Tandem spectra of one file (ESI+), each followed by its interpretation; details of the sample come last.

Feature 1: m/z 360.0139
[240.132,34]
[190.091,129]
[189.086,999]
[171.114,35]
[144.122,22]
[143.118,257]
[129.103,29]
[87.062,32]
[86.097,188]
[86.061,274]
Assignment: Low-mass fragments fit 143.118 C7H15N2O+, 86.097 C5H12N+. Formula: undetermined. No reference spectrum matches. Elutes at 89 s.

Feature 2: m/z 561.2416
[517.237,228]
[515.231,999] [C29H30FN5O3+•]
[497.219,163] [C29H28FN5O2+•]
[488.247,148] [C28H31FN5O2+ loss of C2FNO]
[469.218,199]
[465.253,120] [C29H31N5O+•]
[456.749,125]
[447.245,256] [C26H30FN5O+•]
[355.263,258]
[220.941,135]
Assignment: Ion formula probably C30H31F2N6O3+. (p = 0.59). Elutes at 295 s.

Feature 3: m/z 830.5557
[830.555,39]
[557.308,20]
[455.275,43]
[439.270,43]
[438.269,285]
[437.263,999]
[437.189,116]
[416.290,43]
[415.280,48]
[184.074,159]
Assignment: Ion formula probably C44H81NO11P+. A better scan would help confirm this. Elutes at 358 s.

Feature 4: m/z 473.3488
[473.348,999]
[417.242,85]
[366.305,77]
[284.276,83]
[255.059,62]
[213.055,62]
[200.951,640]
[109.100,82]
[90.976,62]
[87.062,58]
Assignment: Low-mass fragments fit 109.100 C8H13+. Formula: undetermined. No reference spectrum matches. Elutes at 402 s.

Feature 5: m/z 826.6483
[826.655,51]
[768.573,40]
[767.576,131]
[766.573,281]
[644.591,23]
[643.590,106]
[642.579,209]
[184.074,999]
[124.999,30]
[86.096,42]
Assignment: Ion formula probably C45H91N2NaO7P+. The selected precursor is its M+1 isotope peak. (p = 0.89). Elutes at 403 s.

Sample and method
Instrument: maXis
This injection: time: 72 h anaerobic incubation; strain: Sutterella wadsworthensis HGA0223; run type: medium control; extract: methanol; method: polar C18 reverse phase, positive ESI, maXis Q-ToF; medium: fecal culture medium with bile salts
Data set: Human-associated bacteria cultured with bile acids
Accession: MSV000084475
